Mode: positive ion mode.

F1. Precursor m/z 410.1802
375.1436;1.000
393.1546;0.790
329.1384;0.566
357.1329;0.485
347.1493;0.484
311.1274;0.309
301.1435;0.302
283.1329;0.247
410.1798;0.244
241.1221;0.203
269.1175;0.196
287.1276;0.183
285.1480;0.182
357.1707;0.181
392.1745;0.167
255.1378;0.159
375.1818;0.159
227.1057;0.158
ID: Likely formula C20H24O8 ([M+NH4]+, ion C20H28NO8+). It comes off at 4.9 min.

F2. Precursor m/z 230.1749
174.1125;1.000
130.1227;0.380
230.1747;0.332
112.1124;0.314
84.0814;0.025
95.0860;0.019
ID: Likely Icaridin, CCC(C)OC(=O)N1CCCCC1CCO (C12H23NO3, [M+H]+). Likely class: Piperidines. Confidence 0.81. It comes off at 4.9 min.
Peak formulas, by exact mass: m/z 230.1747 precursor; m/z 174.1125 C8H16NO3+ from *OC(=O)N1CCCCC1CCO; m/z 130.1227 C7H16NO+ from *N1CCCCC1CCO; m/z 112.1124 C7H14N+ (loss of C5H10O3)
Possible structures for C12H23NO3 [M+H]+ (probability): Icaridin, CCC(C)OC(=O)N1CCCCC1CCO, p=0.81; not listed, p=0.19

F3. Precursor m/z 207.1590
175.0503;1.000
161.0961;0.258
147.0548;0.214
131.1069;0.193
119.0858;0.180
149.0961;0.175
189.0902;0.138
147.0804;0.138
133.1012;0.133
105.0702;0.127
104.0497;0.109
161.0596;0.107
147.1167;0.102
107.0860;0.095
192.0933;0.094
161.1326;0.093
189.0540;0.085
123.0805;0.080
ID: Best ion formula, uncertain: C10H23O4+. Much of the strong signal is not assigned to this ion. It comes off at 4.9 min.

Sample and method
Source given for the study: environmental samples
Mass spectrometer: Q Exactive
Preparation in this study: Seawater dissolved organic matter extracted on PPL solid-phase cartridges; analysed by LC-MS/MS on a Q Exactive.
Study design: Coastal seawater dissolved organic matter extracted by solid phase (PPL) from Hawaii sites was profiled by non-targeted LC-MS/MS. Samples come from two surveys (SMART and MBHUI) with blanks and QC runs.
Sample: extract: PPL solid phase extraction; setting: coastal survey (MBHUI); material: seawater dissolved organic matter (PPL extract)
Dataset: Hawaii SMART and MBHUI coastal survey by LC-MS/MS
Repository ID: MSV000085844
